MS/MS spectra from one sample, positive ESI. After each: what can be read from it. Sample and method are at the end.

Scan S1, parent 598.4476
109.102=0.07[C8H13+] 121.101=0.07[C9H13+] 135.117=0.10[C10H15+] 147.117=0.07[C11H15+] 161.132=0.14[C12H17+] 175.148=0.09[C13H19+] 201.164=0.07[C15H21+] 275.201=0.08[C18H27O2+] 339.270=0.11[C24H35O+] 357.279=1.00[C24H37O2+]
Assignment: Ion C37H60NO5+, likely [M+NH4]+ of C37H56O5; structure open. Estimated probability 0.72. RT 7.0 min.

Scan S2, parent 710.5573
69.071=0.09[C5H9+] 93.071=0.07[C7H9+] 96.081=0.07[C6H10N+] 121.102=0.08[C9H13+] 259.243=0.13[C19H31+] 276.269=1.00[C19H34N+] 476.093=0.08 530.494=0.12[C35H64NO2+ loss of C6H12O6] 550.781=0.07 630.218=0.07
Assignment: A weak lead: HexCer 35:3;O2, C41H75NO8, [M+H]+. Estimated probability 0.54. RT 7.5 min.

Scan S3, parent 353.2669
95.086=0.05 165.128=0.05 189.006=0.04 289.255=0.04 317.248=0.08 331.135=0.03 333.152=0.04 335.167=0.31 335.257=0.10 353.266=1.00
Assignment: Losses from the precursor: H2O to 335.257. Low-mass fragments fit 95.086 C7H11+. RT 5.6 min.

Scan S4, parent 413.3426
69.071=0.15[C5H9+] 98.976=0.09 135.080=0.09[C9H11O+] 151.076=1.00[C9H11O2+] 177.091=0.74[C11H13O2+] 191.107=0.57[C12H15O2+] 203.108=0.17[C13H15O2+] 205.123=0.42[C13H17O2+] 217.122=0.18[C14H17O2+ loss of C14H28] 413.346=0.16[C28H45O2+ precursor]
Assignment: Tentatively CC(C)=CCCC(C)CCCC(C)=CCCC1(C)CCc2cc(O)c(C)c(C)c2O1 or a related isomer (C28H44O2, [M+H]+). Estimated probability 0.52. RT 6.0 min.
Ranked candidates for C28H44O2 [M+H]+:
CC(C)=CCCC(C)CCCC(C)=CCCC1(C)CCc2cc(O)c(C)c(C)c2O1: 0.30
CC(=CCCC1(C)CCc2c(C)c(O)cc(C)c2O1)CCC=C(C)CCCC(C)C: 0.20
C=CC(C(C)CCC=C(C)CCCC(C)C)C1(C)CCc2c(C)c(O)cc(C)c2O1: 0.03
something else: 0.47

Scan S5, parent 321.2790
67.055=0.86[C5H7+] 69.071=0.38[C5H9+] 81.071=1.00[C6H9+] 87.045=0.40[C4H7O2+] 93.070=0.42[C7H9+] 95.086=0.75[C7H11+] 109.102=0.57[C8H13+] 113.060=0.50[C6H9O2+] 121.102=0.32[C9H13+] 321.279=0.53[C21H37O2+ precursor]
Assignment: A weak lead: FA 20:2;O methyl ester, C21H38O3, [M+H-H2O]+. Estimated probability 0.81. RT 6.6 min.

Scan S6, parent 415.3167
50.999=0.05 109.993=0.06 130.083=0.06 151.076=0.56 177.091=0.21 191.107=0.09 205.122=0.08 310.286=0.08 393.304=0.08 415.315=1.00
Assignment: Tentative formulas, best first: C22H43N2O5+, score 0.24. RT 7.6 min.

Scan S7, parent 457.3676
80.949=0.81 81.071=0.44[C6H9+] 95.086=0.61[C7H11+] 107.086=0.51[C8H11+] 109.102=1.00[C8H13+] 121.101=0.48[C9H13+] 137.046=0.73 165.092=0.45[C10H13O2+] 397.271=0.54 439.357=0.85[C30H47O2+ loss of H2O]
Assignment: Ion C30H49O3+, likely [M+H]+ of C30H48O3; structure open. Estimated probability 0.70. RT 5.6 min.

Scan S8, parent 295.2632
69.071=0.54[C5H9+] 81.071=0.61[C6H9+] 83.086=0.55[C6H11+] 95.086=0.62[C7H11+] 97.102=0.54[C7H13+ loss of C12H22O2] 109.102=0.44[C8H13+ loss of C11H22O2] 121.101=0.32[C9H13+ loss of C10H22O2] 133.101=0.35[C10H13+ loss of C9H22O2] 245.227=1.00[C18H29+ loss of CH6O2] 263.237=0.77[C18H31O+ loss of CH4O]
Assignment: A weak lead: FA 18:1;O methyl ester, C19H36O3, [M+H-H2O]+. Estimated probability 0.66. RT 6.2 min.

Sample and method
Organism or sample type: Homo sapiens
Mass spectrometer: Q Exactive
Method: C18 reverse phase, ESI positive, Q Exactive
Treatment: anti-inflammatory diet
Time: visit T1
Extract: methanol-water (1:1)
Clinical group: rheumatoid arthritis
Material: feces
Data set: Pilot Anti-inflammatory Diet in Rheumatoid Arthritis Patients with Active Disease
